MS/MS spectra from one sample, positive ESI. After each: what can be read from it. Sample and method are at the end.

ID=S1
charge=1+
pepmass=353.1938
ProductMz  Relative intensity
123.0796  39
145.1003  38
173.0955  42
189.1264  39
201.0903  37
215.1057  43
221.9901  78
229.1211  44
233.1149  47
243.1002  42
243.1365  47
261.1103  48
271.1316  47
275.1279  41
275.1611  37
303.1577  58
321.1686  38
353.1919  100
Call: Mass differences fit CH4O to 321.1686. Fragments: 303.1577 C18H23O4+, 271.1316 C17H19O3+. Tentative composition C19H29O6+. Retention time: 7.6 min.

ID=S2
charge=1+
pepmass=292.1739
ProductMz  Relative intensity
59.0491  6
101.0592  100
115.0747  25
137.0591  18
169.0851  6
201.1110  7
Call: Ion C13H26NO6+, likely [M+NH4]+ of C13H22O6; structure open. This scan alone may not settle the call. Retention time: 7.6 min.

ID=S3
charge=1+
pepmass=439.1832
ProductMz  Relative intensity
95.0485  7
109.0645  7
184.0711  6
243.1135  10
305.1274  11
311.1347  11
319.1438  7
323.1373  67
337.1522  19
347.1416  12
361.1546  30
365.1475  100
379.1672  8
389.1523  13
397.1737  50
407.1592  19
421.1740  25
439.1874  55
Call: Mass differences fit C2H2O to 397.1737. Fragments with one fitting formula: 109.0645 C7H9O+, 95.0485 C6H7O+. Retention time: 7.7 min.

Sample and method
Listed for the study as a whole: environmental samples, Synechococcus
MS platform: Q Exactive Plus
Preparation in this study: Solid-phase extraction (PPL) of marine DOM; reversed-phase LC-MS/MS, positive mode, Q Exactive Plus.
Sample: method: positive mode MS2, Q Exactive Plus; material: marine dissolved organic matter
Dataset: DOM Inter-Laboratory-LCMS-2021-Lab030
Accession: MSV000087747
